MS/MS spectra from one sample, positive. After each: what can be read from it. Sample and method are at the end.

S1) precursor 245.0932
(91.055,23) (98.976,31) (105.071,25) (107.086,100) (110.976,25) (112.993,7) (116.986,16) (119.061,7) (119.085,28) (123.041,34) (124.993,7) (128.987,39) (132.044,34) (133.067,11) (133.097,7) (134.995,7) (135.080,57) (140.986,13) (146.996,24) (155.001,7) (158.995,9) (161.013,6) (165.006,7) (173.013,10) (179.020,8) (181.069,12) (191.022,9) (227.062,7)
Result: By mass alone: 135.080 C9H11O+, 119.085 C9H11+, 119.061 C7H7N2+, 107.086 C8H11+. Elutes at 5.7 min.

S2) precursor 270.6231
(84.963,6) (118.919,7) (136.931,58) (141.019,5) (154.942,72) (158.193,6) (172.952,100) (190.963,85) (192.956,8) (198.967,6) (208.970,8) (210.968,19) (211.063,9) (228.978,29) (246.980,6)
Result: Reads as inorganic or metal-containing ion. Elutes at 6.1 min.

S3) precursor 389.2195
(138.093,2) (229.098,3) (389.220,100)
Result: Ion formula probably C21H25N8+. A better scan would help confirm this. Elutes at 5.3 min.

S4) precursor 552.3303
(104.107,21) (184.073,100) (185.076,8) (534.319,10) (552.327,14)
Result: Tentatively the lipid LPC 18:2;O2 (C26H50NO9P, [M+H]+). Elutes at 4.6 min.
Peak assignments: 552.327 = C26H51NO9P+ (precursor); 534.319 = C26H49NO8P+; 104.107 = C5H14NO+

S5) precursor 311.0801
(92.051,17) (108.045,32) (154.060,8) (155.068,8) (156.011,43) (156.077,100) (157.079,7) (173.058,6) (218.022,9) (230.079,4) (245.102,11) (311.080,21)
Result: Likely Sulfadimethoxine, COc1cc(NS(=O)(=O)c2ccc(N)cc2)nc(OC)n1 (C12H14N4O4S, [M+H]+). Elutes at 3.8 min.
Structure candidates for C12H14N4O4S [M+H]+, most likely first: Sulfadimethoxine, COc1cc(NS(=O)(=O)c2ccc(N)cc2)nc(OC)n1: 79%; sulphamoprine, COc1cc(OC)nc(NS(=O)(=O)c2ccc(N)cc2)n1: 9%; Sulfadoxine, COc1ncnc(NS(=O)(=O)c2ccc(N)cc2)c1OC: 5%; other: 7%
Peak assignments: 311.080 = C12H15N4O4S+ (precursor); 245.102 = C12H13N4O2+; 218.022 = C6H8N3O4S+ from *S(=O)(=O)Nc1cc(OC)nc(OC)n1; 156.077 = C6H10N3O2+ from *Nc1cc(OC)nc(OC)n1; 156.011 = C6H6NO2S+ from *S(=O)(=O)c1ccc(N)cc1; 154.060 = C6H8N3O2+ from *Nc1cc(OC)nc(OC)n1; 108.045 = C6H6NO+

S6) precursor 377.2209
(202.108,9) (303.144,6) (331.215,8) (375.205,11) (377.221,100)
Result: Ion formula probably C24H29N2O2+. A better scan would help confirm this. Elutes at 4.9 min.

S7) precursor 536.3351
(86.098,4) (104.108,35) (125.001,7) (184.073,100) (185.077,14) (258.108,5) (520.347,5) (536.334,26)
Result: Likely the lipid PC 18:1 (C26H50NO8P, [M+H]+). A better scan would help confirm this. Elutes at 5.5 min.

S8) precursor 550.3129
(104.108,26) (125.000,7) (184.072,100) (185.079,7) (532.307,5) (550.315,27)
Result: Ion C26H49NO9P+, likely [M+H]+ of C26H48NO9P; structure open. Elutes at 5.0 min.
Peak assignments: 550.315 = C26H49NO9P+ (precursor); 125.000 = C2H6O4P+; 104.108 = C5H14NO+

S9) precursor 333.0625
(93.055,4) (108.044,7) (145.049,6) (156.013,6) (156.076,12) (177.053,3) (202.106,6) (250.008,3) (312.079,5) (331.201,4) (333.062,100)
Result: Likely Sulfadimethoxine, COc1cc(NS(=O)(=O)c2ccc(N)cc2)nc(OC)n1 (C12H14N4O4S, [M+Na]+). Likely class: Benzene and substituted derivatives. Elutes at 3.9 min.
Structure candidates for C12H14N4O4S [M+Na]+, most likely first: Sulfadimethoxine, COc1cc(NS(=O)(=O)c2ccc(N)cc2)nc(OC)n1: 78%; other: 22%
Peak assignments: 333.062 = C12H14N4NaO4S+ (precursor); 177.053 = C8H10NaO3+; 156.076 = C6H10N3O2+ from *Nc1cc(OC)nc(OC)n1; 108.044 = C6H6NO+; 93.055 = C3H9O3+

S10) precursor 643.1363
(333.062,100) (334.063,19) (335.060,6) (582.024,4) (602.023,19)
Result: Ion formula probably C24H28N8NaO8S2+. Elutes at 3.9 min.

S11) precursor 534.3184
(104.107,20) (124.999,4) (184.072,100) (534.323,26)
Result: Likely the lipid PC 18:2 (C26H48NO8P, [M+H]+). Elutes at 5.3 min.
Peak assignments: 534.323 = C26H49NO8P+ (precursor); 104.107 = C5H14NO+

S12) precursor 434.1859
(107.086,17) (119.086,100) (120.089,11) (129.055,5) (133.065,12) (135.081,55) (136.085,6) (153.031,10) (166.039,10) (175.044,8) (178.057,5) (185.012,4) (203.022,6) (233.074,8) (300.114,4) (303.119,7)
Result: By mass alone: 135.081 C9H11O+, 119.086 C9H11+, 107.086 C8H11+. Elutes at 5.7 min.

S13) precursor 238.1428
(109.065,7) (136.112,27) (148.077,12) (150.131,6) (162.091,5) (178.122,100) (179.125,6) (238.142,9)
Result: Ion C13H20NO3+, likely [M+H]+ of C13H19NO3; structure open. Elutes at 4.8 min.
Peak assignments: 238.142 = C13H20NO3+ (precursor); 178.122 = C11H16NO+; 162.091 = C10H12NO+; 148.077 = C9H10NO+; 136.112 = C9H14N+; 109.065 = C7H9O+

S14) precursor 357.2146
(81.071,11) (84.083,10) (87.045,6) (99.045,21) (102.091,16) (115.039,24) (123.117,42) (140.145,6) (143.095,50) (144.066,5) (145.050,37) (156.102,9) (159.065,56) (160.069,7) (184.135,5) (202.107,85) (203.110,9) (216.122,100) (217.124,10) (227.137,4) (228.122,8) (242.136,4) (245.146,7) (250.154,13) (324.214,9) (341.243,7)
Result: Likely magnesium adduct ion: MgC17H34N2O2Cl+. Elutes at 3.5 min.

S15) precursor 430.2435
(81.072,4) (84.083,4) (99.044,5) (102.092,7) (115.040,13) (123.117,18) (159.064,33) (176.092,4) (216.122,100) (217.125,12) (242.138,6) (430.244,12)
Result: Likely COC(=O)CCC(=O)OCCN1C(C)(C)CC(OC(=O)CCC(=O)OC)CC1(C)C (C21H35NO8, [M+H]+). Likely class: Carboxylic acids and derivatives. Elutes at 3.4 min.
Structure candidates for C21H35NO8 [M+H]+, most likely first: COC(=O)CCC(=O)OCCN1C(C)(C)CC(OC(=O)CCC(=O)OC)CC1(C)C: 78%; other: 22%
Peak assignments: 430.244 = C21H36NO8+ (precursor); 242.138 = C12H20NO4+; 216.122 = C10H18NO4+; 176.092 = C7H14NO4+; 159.064 = C7H11O4+ from *CCOC(=O)CCC(=O)OC; 123.117 = C9H15+; 115.040 = C5H7O3+ from *C(=O)CCC(=O)OC; 102.092 = C5H12NO+; 99.044 = C5H7O2+

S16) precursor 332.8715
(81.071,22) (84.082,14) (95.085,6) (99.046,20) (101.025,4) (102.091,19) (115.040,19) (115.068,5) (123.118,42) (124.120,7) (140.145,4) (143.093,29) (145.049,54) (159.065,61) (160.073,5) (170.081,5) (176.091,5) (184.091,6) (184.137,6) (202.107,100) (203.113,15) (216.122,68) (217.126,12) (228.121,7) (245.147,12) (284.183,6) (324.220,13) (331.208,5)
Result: By mass alone: 123.118 C9H15+, 115.040 C5H7O3+, 102.091 C5H12NO+, 95.085 C7H11+. Elutes at 3.5 min.

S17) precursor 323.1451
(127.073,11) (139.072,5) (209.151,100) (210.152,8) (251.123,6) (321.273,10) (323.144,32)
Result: Ion formula probably C15H24NaO6+. A better scan would help confirm this. Elutes at 5.4 min.
Peak assignments: 323.144 = C15H24NaO6+ (precursor); 209.151 = C11H22NaO2+; 139.072 = C6H12NaO2+; 127.073 = C5H12NaO2+

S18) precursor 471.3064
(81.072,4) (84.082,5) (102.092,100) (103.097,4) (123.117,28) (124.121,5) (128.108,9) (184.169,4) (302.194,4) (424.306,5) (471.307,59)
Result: Ion formula probably C24H43N2O7+. A better scan would help confirm this. Elutes at 4.5 min.

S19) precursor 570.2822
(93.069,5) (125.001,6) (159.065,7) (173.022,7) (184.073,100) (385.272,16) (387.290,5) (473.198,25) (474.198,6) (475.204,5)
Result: Tentatively the lipid LPS 22:6 (C28H44NO9P, [M+H]+). Elutes at 6.2 min.
Peak assignments: 473.198 = C25H32NO6P+•; 387.290 = C25H39O3+; 173.022 = C3H10O6P+; 159.065 = C7H11O4+; 93.069 = C7H9+

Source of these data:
Species: Mus musculus
Acquired on: impact
Study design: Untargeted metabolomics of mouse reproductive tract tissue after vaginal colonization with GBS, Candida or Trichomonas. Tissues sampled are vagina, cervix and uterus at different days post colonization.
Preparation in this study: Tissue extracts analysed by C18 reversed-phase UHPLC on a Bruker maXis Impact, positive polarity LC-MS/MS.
Material: uterus
Method: C18 RP-UHPLC positive maXis Impact
Treatment: Candida colonization
Keywords: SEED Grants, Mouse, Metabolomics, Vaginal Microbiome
